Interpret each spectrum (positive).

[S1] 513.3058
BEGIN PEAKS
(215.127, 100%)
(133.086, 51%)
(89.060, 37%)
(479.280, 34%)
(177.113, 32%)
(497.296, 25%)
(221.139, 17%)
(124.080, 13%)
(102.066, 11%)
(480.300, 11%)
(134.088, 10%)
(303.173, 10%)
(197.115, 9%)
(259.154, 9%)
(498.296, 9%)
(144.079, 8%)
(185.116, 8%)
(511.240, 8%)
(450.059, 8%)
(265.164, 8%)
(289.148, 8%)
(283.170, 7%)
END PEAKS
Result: Fragments with one fitting formula: 89.060 C4H9O2+. Commonly read as 89.060 (polyethylene glycol unit), though other structures fit. Retention 3.8 min.

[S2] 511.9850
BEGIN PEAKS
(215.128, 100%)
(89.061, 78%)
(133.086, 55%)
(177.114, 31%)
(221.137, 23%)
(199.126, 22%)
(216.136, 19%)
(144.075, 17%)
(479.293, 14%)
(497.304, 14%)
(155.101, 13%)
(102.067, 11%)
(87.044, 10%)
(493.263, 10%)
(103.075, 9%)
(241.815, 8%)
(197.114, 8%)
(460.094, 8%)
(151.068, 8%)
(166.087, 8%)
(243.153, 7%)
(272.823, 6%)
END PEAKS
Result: Fragments with one fitting formula: 87.044 C4H7O2+. Retention 3.8 min.

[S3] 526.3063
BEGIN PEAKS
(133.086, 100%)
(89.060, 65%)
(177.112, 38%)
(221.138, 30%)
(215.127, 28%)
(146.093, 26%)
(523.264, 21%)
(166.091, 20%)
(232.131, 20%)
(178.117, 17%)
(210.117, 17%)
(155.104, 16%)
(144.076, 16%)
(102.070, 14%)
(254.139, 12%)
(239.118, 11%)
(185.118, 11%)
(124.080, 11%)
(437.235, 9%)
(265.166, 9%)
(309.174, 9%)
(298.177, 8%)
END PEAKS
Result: Fragments with one fitting formula: 144.076 C5H10N3O2+, 89.060 C4H9O2+. Commonly read as 89.060 (polyethylene glycol unit), though other structures fit. Retention 3.8 min.

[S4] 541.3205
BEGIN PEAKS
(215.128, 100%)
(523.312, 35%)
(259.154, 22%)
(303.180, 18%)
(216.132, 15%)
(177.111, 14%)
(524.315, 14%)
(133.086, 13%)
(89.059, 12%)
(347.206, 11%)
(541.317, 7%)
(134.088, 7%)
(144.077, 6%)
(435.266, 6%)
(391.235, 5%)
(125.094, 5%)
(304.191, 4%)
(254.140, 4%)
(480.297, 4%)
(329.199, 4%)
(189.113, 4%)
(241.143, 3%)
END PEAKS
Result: Best ion formula, uncertain: C25H49O12+. Estimated probability 0.71. Retention 3.8 min.
Candidates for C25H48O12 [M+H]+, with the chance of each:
- O=C(O)CCCCCCCC(=O)OCCOCCOCCOCCOCCOCCOCCOCCO (in silico): 17%
- other: 83%
Peak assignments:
- 541.317 C25H49O12+ (precursor)
- 523.312 C25H47O11+ loss of H2O
- 347.206 C17H31O7+ loss of C8H18O5
- 303.180 C15H27O6+
- 259.154 C13H23O5+
- 215.128 C11H19O4+
- 177.111 C8H17O4+
- 89.059 C4H9O2+

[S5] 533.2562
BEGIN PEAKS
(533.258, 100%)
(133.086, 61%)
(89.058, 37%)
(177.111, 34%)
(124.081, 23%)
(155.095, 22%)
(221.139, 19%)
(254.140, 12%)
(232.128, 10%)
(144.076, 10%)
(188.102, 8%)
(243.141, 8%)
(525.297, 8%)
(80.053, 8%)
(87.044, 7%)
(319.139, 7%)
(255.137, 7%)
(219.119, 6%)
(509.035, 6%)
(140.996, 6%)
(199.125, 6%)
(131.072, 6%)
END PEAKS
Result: Fragments with one fitting formula: 144.076 C5H10N3O2+, 87.044 C4H7O2+. Retention 3.8 min.

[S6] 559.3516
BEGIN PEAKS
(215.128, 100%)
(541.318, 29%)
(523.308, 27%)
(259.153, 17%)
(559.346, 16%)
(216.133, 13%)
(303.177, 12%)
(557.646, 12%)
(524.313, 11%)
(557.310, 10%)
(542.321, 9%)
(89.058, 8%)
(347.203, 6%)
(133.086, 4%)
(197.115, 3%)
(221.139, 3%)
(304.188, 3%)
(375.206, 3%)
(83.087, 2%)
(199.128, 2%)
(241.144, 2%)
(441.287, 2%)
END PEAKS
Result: Ranked ion formulas (unconfirmed): C27H51N4O6S+ 0.12. Retention 3.9 min.

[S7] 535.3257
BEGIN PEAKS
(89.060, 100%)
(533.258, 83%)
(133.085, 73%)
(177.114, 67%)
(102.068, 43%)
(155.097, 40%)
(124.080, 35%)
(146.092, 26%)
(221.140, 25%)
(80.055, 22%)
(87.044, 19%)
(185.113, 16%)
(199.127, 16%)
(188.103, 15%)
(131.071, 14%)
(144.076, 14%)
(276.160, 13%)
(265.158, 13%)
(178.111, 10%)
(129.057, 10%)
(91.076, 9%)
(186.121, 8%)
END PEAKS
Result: Best ion formula, uncertain: C30H47O8+. This scan alone may not settle the call. Retention 3.9 min.

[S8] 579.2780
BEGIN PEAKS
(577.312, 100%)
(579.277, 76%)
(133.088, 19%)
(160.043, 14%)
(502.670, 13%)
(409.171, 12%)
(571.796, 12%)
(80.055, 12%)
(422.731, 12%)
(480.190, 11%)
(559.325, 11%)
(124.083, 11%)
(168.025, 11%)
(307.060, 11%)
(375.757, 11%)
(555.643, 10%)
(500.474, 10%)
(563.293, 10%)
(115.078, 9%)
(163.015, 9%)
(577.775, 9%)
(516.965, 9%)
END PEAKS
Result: Best ion formula, uncertain: C25H48KO12+. Another ion of the same compound would help confirm this. Much of the strong signal is not assigned to this ion. Retention 3.9 min.

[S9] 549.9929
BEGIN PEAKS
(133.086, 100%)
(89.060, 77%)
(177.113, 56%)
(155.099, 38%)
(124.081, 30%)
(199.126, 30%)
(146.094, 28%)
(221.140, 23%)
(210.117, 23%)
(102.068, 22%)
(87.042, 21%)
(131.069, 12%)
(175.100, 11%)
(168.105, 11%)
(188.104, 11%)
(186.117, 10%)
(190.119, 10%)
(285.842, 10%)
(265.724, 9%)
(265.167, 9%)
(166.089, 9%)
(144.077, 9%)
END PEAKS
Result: Fragments with one fitting formula: 89.060 C4H9O2+. Commonly read as 89.060 (polyethylene glycol unit), though other structures fit. Retention 3.9 min.

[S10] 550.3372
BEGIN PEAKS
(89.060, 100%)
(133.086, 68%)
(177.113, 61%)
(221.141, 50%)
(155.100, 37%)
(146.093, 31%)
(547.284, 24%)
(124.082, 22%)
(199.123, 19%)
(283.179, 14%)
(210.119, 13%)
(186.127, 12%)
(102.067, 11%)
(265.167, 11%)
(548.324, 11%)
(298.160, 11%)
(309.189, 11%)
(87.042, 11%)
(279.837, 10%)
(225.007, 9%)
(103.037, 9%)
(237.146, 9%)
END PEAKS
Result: Fragments with one fitting formula: 89.060 C4H9O2+. Commonly read as 89.060 (polyethylene glycol unit), though other structures fit. Retention 3.9 min.

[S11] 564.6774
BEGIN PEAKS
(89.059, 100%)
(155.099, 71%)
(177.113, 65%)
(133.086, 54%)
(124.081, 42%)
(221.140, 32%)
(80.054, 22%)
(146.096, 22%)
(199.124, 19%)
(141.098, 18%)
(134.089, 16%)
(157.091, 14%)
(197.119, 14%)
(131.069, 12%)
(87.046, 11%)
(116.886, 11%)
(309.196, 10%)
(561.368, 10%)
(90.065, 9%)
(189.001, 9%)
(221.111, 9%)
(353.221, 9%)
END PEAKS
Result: Fragments with one fitting formula: 146.096 C10H12N+, 89.059 C4H9O2+. Commonly read as 89.059 (polyethylene glycol unit), though other structures fit. Retention 3.9 min.

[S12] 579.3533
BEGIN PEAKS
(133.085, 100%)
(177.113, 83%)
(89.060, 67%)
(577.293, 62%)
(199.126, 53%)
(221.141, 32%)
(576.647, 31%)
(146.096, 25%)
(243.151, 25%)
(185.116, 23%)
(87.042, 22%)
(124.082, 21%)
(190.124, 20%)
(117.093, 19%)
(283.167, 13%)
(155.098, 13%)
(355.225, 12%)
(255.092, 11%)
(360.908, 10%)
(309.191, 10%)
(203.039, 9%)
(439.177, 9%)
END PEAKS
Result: Best ion formula, uncertain: C32H51O9+. This scan alone may not settle the call. Much of the strong signal is not assigned to this ion. Retention 3.9 min.

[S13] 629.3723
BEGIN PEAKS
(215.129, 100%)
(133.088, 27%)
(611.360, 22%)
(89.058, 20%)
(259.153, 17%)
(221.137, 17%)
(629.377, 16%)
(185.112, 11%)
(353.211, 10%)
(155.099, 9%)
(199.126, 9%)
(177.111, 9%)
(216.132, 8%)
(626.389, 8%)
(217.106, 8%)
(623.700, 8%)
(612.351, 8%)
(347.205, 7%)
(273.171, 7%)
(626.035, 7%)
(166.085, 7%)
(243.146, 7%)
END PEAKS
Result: Best ion formula, uncertain: C29H57O14+. This scan alone may not settle the call. Retention 4.0 min.

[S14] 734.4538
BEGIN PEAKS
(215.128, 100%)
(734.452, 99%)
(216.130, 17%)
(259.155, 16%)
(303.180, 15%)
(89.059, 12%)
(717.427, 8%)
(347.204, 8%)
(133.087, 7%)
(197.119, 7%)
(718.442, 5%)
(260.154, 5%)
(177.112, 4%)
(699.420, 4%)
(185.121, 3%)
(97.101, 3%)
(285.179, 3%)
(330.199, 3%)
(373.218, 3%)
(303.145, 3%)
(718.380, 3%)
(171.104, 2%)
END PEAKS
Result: Ion C33H68NO16+, likely [M+NH4]+ of C33H64O16; structure open. Estimated probability 0.82. Retention 4.0 min.
Peak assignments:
- 734.452 C33H68NO16+ (precursor)
- 717.427 C33H65O16+ loss of NH3
- 347.204 C17H31O7+
- 303.180 C15H27O6+
- 259.155 C13H23O5+
- 215.128 C11H19O4+
- 177.112 C8H17O4+
- 89.059 C4H9O2+

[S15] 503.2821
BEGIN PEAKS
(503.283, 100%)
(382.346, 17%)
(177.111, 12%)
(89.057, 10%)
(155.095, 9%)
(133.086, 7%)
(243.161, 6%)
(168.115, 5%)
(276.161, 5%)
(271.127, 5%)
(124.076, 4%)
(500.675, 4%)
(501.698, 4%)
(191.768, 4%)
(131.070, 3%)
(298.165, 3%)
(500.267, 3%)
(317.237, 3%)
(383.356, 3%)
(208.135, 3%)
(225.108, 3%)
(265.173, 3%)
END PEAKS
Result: Best ion formula, uncertain: C23H44NaO10+. Another ion of the same compound would help confirm this. Retention 4.0 min.

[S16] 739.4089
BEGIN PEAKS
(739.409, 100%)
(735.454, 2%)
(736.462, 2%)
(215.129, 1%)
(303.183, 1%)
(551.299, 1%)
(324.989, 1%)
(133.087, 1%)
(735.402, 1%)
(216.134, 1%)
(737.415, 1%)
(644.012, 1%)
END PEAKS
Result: Best ion formula, uncertain: C33H64NaO16+. Another ion of the same compound would help confirm this. Retention 4.0 min.

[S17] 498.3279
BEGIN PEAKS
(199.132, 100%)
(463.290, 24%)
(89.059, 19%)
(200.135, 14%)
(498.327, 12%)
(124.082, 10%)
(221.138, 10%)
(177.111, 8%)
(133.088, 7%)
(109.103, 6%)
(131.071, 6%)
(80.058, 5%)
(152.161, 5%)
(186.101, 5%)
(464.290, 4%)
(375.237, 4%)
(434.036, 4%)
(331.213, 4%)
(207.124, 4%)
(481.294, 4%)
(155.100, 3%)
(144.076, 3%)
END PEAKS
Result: Best ion formula, uncertain: C23H48NO10+. Estimated probability 0.78. Retention 4.0 min.
Peak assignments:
- 498.327 C23H48NO10+ (precursor)
- 463.290 C23H43O9+ loss of H2O + NH3
- 221.138 C10H21O5+
- 199.132 C11H19O3+
- 177.111 C8H17O4+
- 131.071 C6H11O3+
- 89.059 C4H9O2+

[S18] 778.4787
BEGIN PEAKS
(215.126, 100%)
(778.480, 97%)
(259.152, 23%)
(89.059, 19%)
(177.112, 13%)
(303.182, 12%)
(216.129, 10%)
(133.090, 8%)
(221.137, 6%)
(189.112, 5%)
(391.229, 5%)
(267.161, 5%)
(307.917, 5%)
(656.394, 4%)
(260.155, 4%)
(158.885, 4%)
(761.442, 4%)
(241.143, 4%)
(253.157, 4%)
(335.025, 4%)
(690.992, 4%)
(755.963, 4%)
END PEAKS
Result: Ion C35H72NO17+, likely [M+NH4]+ of C35H68O17; structure open. This scan alone may not settle the call. Estimated probability 0.91. Retention 4.0 min.
Candidates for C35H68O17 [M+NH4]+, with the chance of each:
- O=C(O)CCCCCCCC(=O)OCCOCCOCCOCCOCCOCCOCCOCCOCCOCCOCCOCCOCCO (in silico): 18%
- other: 82%
Peak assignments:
- 778.480 C35H72NO17+ (precursor)
- 303.182 C18H25NO3+•
- 221.137 C10H21O5+
- 215.126 C11H19O4+
- 189.112 C9H17O4+
- 177.112 C8H17O4+
- 89.059 C4H9O2+

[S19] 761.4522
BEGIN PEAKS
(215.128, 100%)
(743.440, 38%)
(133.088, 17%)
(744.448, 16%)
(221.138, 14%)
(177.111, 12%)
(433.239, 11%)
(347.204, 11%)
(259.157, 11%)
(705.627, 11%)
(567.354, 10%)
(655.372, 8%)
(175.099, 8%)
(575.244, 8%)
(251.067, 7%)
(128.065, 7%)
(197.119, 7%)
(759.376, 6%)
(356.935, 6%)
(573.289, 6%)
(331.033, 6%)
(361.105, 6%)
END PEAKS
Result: Ion C35H69O17+, likely [M+H]+ of C35H68O17; structure open. This scan alone may not settle the call. Estimated probability 0.86. Retention 4.0 min.
Candidates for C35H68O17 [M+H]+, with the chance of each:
- O=C(O)CCCCCCCC(=O)OCCOCCOCCOCCOCCOCCOCCOCCOCCOCCOCCOCCOCCO (in silico): 15%
- other: 85%
Peak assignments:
- 743.440 C35H67O16+ loss of H2O
- 361.105 C22H17O5+
- 347.204 C17H31O7+
- 221.138 C10H21O5+
- 215.128 C11H19O4+
- 177.111 C8H17O4+

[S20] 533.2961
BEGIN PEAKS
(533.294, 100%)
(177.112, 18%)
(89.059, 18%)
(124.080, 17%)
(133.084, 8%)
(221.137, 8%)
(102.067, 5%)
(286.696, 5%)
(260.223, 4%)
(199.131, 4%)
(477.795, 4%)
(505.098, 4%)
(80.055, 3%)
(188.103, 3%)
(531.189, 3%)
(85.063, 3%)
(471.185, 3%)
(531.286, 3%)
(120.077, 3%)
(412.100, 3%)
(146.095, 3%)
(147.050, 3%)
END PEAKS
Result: Best ion formula, uncertain: C26H45O11+. This scan alone may not settle the call. Retention 4.1 min.

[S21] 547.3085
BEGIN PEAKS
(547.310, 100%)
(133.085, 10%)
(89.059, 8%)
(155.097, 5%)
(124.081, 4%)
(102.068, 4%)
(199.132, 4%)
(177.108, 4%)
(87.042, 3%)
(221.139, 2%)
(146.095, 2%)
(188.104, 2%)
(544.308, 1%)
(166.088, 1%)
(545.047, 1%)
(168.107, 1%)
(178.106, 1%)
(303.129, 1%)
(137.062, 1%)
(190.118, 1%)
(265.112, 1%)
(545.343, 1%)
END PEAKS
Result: Best ion formula, uncertain: C27H47O11+. This scan alone may not settle the call. Estimated probability 0.79. Retention 4.1 min.
Peak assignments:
- 547.310 C27H47O11+ (precursor)
- 303.129 C10H23O10+
- 221.139 C10H21O5+
- 199.132 C11H19O3+
- 89.059 C4H9O2+

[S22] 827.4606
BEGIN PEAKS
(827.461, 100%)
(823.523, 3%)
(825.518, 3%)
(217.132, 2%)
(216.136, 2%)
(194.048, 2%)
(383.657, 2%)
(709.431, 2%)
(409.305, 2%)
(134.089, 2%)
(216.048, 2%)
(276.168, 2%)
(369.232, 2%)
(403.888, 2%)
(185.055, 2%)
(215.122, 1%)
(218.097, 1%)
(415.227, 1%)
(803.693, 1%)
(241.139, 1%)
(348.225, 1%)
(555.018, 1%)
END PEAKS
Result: Composition C37H72NaO18+; not identified further. Another ion of the same compound would help confirm this. Retention 4.1 min.

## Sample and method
Species: Homo sapiens
Mass spectrometer: maXis impact HD
Preparation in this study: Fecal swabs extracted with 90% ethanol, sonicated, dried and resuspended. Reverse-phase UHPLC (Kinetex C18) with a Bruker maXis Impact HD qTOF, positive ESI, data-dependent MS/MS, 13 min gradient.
Material: stool (fecal swab)
Method: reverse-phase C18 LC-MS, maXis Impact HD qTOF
Extract: 90% ethanol-water
Study: American Gut Phase 1 - Metabolomics
Accession: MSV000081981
